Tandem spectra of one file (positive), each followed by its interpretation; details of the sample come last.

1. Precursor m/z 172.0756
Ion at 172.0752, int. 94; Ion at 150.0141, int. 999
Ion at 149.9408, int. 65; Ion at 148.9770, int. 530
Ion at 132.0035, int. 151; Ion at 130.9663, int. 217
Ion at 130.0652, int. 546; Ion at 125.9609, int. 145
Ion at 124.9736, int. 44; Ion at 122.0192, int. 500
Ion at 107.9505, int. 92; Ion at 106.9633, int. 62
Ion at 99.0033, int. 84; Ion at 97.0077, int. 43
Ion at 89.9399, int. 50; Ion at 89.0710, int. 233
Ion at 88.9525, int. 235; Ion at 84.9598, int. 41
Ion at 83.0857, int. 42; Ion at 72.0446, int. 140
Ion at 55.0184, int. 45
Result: The ion is C11H10NO+. Much of the strong signal is not assigned to this ion. tR 225 s.

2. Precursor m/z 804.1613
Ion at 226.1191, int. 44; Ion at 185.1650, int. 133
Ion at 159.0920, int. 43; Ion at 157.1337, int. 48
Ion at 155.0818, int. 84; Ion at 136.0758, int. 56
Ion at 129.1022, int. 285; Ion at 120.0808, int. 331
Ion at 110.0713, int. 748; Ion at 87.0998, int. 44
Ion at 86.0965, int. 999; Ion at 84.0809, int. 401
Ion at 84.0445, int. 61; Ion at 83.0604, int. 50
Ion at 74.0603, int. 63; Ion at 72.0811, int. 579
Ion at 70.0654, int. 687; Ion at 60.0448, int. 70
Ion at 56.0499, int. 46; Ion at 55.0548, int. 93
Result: Fragments with one fitting formula: 155.0818 C7H11N2O2+, 136.0758 C8H10NO+, 129.1022 C6H13N2O+, 120.0808 C8H10N+, 110.0713 C5H8N3+, 86.0965 C5H12N+, 84.0809 C5H10N+, 84.0445 C4H6NO+, 74.0603 C3H8NO+, 72.0811 C4H10N+, 70.0654 C4H8N+, 60.0448 C2H6NO+, 55.0548 C4H7+. Often a marker: 120.0808 (phenylalanine immonium), 110.0713 (histidine immonium), 86.0965 (leucine or isoleucine immonium); isomers are possible. tR 263 s.

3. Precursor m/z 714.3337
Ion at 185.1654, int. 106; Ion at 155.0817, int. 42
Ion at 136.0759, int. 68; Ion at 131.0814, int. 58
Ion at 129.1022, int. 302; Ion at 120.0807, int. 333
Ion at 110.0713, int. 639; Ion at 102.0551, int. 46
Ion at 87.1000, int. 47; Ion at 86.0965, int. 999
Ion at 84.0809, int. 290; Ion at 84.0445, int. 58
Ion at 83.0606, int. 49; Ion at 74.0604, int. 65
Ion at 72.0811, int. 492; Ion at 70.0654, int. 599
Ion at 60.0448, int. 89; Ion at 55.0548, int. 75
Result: Fragments with one fitting formula: 136.0759 C8H10NO+, 131.0814 C5H11N2O2+, 129.1022 C6H13N2O+, 120.0807 C8H10N+, 110.0713 C5H8N3+, 86.0965 C5H12N+, 84.0809 C5H10N+, 84.0445 C4H6NO+, 74.0604 C3H8NO+, 72.0811 C4H10N+, 70.0654 C4H8N+, 60.0448 C2H6NO+, 55.0548 C4H7+. Often a marker: 120.0807 (phenylalanine immonium), 110.0713 (histidine immonium), 86.0965 (leucine or isoleucine immonium); isomers are possible. tR 268 s.

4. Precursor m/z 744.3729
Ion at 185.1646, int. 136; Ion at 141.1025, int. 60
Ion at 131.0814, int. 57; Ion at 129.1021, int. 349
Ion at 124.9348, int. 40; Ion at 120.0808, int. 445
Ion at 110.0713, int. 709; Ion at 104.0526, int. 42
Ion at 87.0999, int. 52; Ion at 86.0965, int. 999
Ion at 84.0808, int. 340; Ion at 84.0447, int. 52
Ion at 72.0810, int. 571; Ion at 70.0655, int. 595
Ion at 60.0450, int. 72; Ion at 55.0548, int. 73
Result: Fragments with one fitting formula: 141.1025 C7H13N2O+, 131.0814 C5H11N2O2+, 129.1021 C6H13N2O+, 120.0808 C8H10N+, 110.0713 C5H8N3+, 86.0965 C5H12N+, 84.0808 C5H10N+, 84.0447 C4H6NO+, 72.0810 C4H10N+, 70.0655 C4H8N+, 60.0450 C2H6NO+, 55.0548 C4H7+. Often a marker: 120.0808 (phenylalanine immonium), 110.0713 (histidine immonium), 86.0965 (leucine or isoleucine immonium); isomers are possible. tR 277 s.

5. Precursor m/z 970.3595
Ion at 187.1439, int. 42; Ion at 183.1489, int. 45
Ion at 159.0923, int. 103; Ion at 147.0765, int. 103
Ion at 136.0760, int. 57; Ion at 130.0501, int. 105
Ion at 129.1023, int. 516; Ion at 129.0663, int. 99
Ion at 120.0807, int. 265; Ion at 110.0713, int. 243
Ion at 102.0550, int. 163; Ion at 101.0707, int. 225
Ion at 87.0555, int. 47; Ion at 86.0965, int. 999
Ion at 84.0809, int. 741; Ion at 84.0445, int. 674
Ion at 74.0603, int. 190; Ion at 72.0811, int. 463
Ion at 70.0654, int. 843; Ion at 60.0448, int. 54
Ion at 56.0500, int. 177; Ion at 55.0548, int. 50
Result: Fragments with one fitting formula: 159.0923 C10H11N2+, 147.0765 C5H11N2O3+, 136.0760 C8H10NO+, 130.0501 C5H8NO3+, 129.1023 C6H13N2O+, 129.0663 C5H9N2O2+, 120.0807 C8H10N+, 110.0713 C5H8N3+, 102.0550 C4H8NO2+, 101.0707 C4H9N2O+, 86.0965 C5H12N+, 84.0809 C5H10N+, 84.0445 C4H6NO+, 74.0603 C3H8NO+, 72.0811 C4H10N+, 70.0654 C4H8N+, 60.0448 C2H6NO+, 56.0500 C3H6N+, 55.0548 C4H7+. Often a marker: 120.0807 (phenylalanine immonium), 110.0713 (histidine immonium), 86.0965 (leucine or isoleucine immonium); isomers are possible. tR 320 s.

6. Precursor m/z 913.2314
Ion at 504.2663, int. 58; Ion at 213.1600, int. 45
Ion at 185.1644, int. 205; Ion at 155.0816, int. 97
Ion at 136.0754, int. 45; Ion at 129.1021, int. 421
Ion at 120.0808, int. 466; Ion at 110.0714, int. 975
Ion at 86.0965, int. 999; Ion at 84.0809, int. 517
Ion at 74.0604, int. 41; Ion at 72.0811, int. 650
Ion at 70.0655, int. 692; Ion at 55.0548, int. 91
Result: Fragments with one fitting formula: 155.0816 C7H11N2O2+, 129.1021 C6H13N2O+, 120.0808 C8H10N+, 110.0714 C5H8N3+, 86.0965 C5H12N+, 84.0809 C5H10N+, 72.0811 C4H10N+, 70.0655 C4H8N+, 55.0548 C4H7+. Often a marker: 120.0808 (phenylalanine immonium), 110.0714 (histidine immonium), 86.0965 (leucine or isoleucine immonium); isomers are possible. tR 270 s.

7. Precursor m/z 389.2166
Ion at 213.1848, int. 144 C13H25O2+; Ion at 195.1742, int. 128 C13H23O+
Ion at 191.0653, int. 126; Ion at 178.1674, int. 96
Ion at 177.1639, int. 999 C13H21+; Ion at 135.1166, int. 92 C10H15+
Ion at 121.1011, int. 360 C9H13+; Ion at 107.0855, int. 162 C8H11+
Ion at 99.0803, int. 96 C6H11O+; Ion at 95.0855, int. 151 C7H11+
Ion at 81.0700, int. 43 C6H9+
Result: Ion C19H33O8+, likely [M+H]+ of C19H32O8; structure open. (p = 0.85). tR 190 s.

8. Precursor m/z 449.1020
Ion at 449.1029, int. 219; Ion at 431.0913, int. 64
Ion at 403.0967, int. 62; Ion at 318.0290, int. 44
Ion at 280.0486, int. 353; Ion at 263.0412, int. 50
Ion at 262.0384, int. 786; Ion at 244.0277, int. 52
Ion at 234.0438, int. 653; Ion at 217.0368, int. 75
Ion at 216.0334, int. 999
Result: Candidate ion formulas, none certain: C20H21N2O8S+, score 0.41. tR 169 s.

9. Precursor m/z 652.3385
Ion at 185.1655, int. 43; Ion at 136.0758, int. 64 C8H10NO+
Ion at 129.1022, int. 310; Ion at 120.0807, int. 373 C8H10N+
Ion at 110.0713, int. 460; Ion at 102.0550, int. 45 C4H8NO2+
Ion at 87.0999, int. 45; Ion at 86.0965, int. 999 C5H12N+
Ion at 84.0809, int. 297 C5H10N+; Ion at 74.0602, int. 57 C3H8NO+
Ion at 72.0811, int. 500 C4H10N+; Ion at 70.0655, int. 705 C4H8N+
Ion at 60.0448, int. 69 C2H6NO+; Ion at 55.0547, int. 51 C4H7+
Result: Tentative composition C42H47NNaO4+. This ion alone may not settle the call. (p = 0.59). tR 269 s.

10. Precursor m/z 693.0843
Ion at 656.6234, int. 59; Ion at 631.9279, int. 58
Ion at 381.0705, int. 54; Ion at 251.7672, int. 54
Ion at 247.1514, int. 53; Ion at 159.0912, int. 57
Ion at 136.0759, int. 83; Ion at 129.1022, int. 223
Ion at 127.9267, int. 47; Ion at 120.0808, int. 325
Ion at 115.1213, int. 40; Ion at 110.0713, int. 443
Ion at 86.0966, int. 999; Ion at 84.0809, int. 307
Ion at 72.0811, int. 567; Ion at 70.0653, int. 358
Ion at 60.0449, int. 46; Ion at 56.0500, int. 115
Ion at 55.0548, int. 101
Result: Fragments with one fitting formula: 159.0912 C10H11N2+, 136.0759 C8H10NO+, 129.1022 C6H13N2O+, 120.0808 C8H10N+, 110.0713 C5H8N3+, 86.0966 C5H12N+, 84.0809 C5H10N+, 72.0811 C4H10N+, 70.0653 C4H8N+, 56.0500 C3H6N+, 55.0548 C4H7+. Often a marker: 120.0808 (phenylalanine immonium), 110.0713 (histidine immonium), 86.0966 (leucine or isoleucine immonium); isomers are possible. tR 286 s.

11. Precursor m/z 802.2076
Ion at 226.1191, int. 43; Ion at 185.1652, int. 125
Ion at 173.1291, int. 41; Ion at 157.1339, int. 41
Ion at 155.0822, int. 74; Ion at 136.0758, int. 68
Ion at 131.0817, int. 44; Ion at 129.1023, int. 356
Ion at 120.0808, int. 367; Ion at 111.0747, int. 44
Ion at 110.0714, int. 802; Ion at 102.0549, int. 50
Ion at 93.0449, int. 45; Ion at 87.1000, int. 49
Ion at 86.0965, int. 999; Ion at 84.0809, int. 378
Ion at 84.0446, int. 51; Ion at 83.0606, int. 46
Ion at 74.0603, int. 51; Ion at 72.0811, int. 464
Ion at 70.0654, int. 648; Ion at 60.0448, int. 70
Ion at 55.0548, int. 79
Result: Fragments with one fitting formula: 136.0758 C8H10NO+, 129.1023 C6H13N2O+, 120.0808 C8H10N+, 110.0714 C5H8N3+, 86.0965 C5H12N+, 84.0809 C5H10N+, 84.0446 C4H6NO+, 74.0603 C3H8NO+, 72.0811 C4H10N+, 70.0654 C4H8N+, 60.0448 C2H6NO+, 55.0548 C4H7+. Often a marker: 120.0808 (phenylalanine immonium), 110.0714 (histidine immonium), 86.0965 (leucine or isoleucine immonium); isomers are possible. tR 265 s.

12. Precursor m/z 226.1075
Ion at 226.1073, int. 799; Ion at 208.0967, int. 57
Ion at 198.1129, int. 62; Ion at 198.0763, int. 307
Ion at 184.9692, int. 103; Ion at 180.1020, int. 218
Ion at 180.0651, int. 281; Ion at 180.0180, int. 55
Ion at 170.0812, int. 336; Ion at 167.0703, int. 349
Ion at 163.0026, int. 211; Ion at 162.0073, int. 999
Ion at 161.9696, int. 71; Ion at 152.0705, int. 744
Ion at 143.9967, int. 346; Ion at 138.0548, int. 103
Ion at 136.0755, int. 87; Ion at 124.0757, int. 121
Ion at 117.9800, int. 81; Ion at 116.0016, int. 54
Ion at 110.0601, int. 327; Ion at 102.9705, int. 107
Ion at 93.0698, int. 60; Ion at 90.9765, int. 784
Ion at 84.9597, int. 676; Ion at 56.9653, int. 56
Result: Tentative composition C11H16NO4+. A better scan would help confirm this. tR 204 s.

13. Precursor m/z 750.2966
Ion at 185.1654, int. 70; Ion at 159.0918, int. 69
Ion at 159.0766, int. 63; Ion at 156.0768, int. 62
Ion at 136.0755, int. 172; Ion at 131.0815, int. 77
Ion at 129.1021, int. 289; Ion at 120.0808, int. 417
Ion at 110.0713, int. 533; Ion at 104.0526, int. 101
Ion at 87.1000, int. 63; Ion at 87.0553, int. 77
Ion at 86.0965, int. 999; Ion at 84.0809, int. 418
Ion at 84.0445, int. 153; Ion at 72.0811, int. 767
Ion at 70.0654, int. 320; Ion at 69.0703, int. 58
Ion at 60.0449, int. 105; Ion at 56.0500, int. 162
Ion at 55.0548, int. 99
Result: Fragments with one fitting formula: 159.0918 C10H11N2+, 159.0766 C6H11N2O3+, 156.0768 C6H10N3O2+, 136.0755 C8H10NO+, 131.0815 C5H11N2O2+, 129.1021 C6H13N2O+, 120.0808 C8H10N+, 110.0713 C5H8N3+, 87.0553 C3H7N2O+, 86.0965 C5H12N+, 84.0809 C5H10N+, 84.0445 C4H6NO+, 72.0811 C4H10N+, 70.0654 C4H8N+, 69.0703 C5H9+, 60.0449 C2H6NO+, 56.0500 C3H6N+, 55.0548 C4H7+. Often a marker: 136.0755 (tyrosine immonium), 120.0808 (phenylalanine immonium), 110.0713 (histidine immonium); isomers are possible. tR 284 s.

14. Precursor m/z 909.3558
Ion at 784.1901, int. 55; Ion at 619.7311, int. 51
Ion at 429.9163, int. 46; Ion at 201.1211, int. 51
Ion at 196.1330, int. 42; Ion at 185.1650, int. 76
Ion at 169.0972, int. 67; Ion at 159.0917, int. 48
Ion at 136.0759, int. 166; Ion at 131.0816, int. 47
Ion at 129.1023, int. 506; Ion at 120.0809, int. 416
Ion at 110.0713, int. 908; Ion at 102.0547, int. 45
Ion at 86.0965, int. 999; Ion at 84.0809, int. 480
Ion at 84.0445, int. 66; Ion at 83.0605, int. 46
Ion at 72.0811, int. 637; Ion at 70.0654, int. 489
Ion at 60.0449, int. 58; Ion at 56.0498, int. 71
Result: Fragments with one fitting formula: 169.0972 C8H13N2O2+, 136.0759 C8H10NO+, 129.1023 C6H13N2O+, 120.0809 C8H10N+, 110.0713 C5H8N3+, 86.0965 C5H12N+, 84.0809 C5H10N+, 84.0445 C4H6NO+, 72.0811 C4H10N+, 70.0654 C4H8N+, 60.0449 C2H6NO+, 56.0498 C3H6N+. Often a marker: 136.0759 (tyrosine immonium), 120.0809 (phenylalanine immonium), 110.0713 (histidine immonium); isomers are possible. tR 277 s.

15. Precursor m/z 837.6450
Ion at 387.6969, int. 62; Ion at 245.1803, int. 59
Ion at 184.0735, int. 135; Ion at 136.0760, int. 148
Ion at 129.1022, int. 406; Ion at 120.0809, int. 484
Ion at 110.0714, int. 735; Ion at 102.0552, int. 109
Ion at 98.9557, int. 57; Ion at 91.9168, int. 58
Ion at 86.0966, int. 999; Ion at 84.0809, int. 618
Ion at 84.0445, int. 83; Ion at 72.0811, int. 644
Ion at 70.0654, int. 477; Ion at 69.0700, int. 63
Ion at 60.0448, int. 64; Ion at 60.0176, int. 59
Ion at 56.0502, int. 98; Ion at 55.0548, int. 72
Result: Fragments with one fitting formula: 136.0760 C8H10NO+, 129.1022 C6H13N2O+, 120.0809 C8H10N+, 110.0714 C5H8N3+, 102.0552 C4H8NO2+, 86.0966 C5H12N+, 84.0809 C5H10N+, 84.0445 C4H6NO+, 72.0811 C4H10N+, 70.0654 C4H8N+, 69.0700 C5H9+, 60.0448 C2H6NO+, 56.0502 C3H6N+, 55.0548 C4H7+. Often a marker: 120.0809 (phenylalanine immonium), 110.0714 (histidine immonium), 84.0809 (lysine or pipecolate immonium); isomers are possible. tR 292 s.

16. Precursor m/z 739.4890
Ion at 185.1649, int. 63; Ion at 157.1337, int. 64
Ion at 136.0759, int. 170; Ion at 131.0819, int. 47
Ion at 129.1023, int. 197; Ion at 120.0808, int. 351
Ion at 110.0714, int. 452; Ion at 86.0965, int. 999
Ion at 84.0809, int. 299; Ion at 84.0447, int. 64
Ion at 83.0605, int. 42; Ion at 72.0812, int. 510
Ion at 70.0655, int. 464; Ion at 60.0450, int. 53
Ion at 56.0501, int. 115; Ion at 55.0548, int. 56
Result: Fragments with one fitting formula: 157.1337 C8H17N2O+, 136.0759 C8H10NO+, 129.1023 C6H13N2O+, 120.0808 C8H10N+, 110.0714 C5H8N3+, 86.0965 C5H12N+, 84.0809 C5H10N+, 84.0447 C4H6NO+, 72.0812 C4H10N+, 70.0655 C4H8N+, 60.0450 C2H6NO+, 56.0501 C3H6N+, 55.0548 C4H7+. Often a marker: 136.0759 (tyrosine immonium), 120.0808 (phenylalanine immonium), 110.0714 (histidine immonium); isomers are possible. tR 278 s.

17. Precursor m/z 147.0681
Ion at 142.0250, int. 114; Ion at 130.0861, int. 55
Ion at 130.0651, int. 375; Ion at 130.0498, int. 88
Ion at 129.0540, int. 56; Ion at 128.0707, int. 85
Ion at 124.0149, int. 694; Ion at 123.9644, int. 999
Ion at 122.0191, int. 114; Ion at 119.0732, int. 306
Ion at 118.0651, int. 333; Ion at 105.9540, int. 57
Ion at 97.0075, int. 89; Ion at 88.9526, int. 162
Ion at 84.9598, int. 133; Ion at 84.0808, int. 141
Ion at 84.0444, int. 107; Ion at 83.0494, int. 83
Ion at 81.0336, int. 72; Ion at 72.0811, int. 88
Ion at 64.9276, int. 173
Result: Precursor loses CO to 119.0732. Fragments with one fitting formula: 130.0651 C9H8N+, 118.0651 C8H8N+, 84.0808 C5H10N+, 81.0336 C5H5O+, 72.0811 C4H10N+. Often a marker: 130.0651 (indole methylene); isomers are possible. tR 170 s.

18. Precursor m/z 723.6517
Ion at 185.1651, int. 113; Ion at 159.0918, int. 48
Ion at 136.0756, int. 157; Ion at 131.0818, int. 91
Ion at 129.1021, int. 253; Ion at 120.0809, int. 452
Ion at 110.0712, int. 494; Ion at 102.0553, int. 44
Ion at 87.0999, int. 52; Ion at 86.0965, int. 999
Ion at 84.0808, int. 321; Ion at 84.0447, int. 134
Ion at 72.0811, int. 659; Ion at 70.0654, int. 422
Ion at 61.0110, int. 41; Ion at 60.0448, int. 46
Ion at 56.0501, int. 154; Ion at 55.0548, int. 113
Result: Fragments with one fitting formula: 136.0756 C8H10NO+, 131.0818 C5H11N2O2+, 129.1021 C6H13N2O+, 120.0809 C8H10N+, 110.0712 C5H8N3+, 86.0965 C5H12N+, 84.0808 C5H10N+, 84.0447 C4H6NO+, 72.0811 C4H10N+, 70.0654 C4H8N+, 56.0501 C3H6N+, 55.0548 C4H7+. Often a marker: 136.0756 (tyrosine immonium), 120.0809 (phenylalanine immonium), 110.0712 (histidine immonium); isomers are possible. tR 282 s.

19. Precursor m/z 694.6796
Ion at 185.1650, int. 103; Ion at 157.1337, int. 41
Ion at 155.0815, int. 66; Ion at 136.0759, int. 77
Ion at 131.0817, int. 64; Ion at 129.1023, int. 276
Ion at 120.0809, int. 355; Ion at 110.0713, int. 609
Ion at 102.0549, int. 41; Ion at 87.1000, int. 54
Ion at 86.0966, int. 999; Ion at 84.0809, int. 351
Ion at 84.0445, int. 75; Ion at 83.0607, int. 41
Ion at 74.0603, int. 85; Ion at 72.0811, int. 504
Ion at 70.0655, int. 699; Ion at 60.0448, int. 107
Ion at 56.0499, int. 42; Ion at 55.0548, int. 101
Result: Fragments with one fitting formula: 155.0815 C7H11N2O2+, 136.0759 C8H10NO+, 131.0817 C5H11N2O2+, 129.1023 C6H13N2O+, 120.0809 C8H10N+, 110.0713 C5H8N3+, 86.0966 C5H12N+, 84.0809 C5H10N+, 84.0445 C4H6NO+, 74.0603 C3H8NO+, 72.0811 C4H10N+, 70.0655 C4H8N+, 60.0448 C2H6NO+, 55.0548 C4H7+. Often a marker: 120.0809 (phenylalanine immonium), 110.0713 (histidine immonium), 86.0966 (leucine or isoleucine immonium); isomers are possible. Candidate ion formulas, none certain: C43H88N3O3+, score 0.15. tR 262 s.
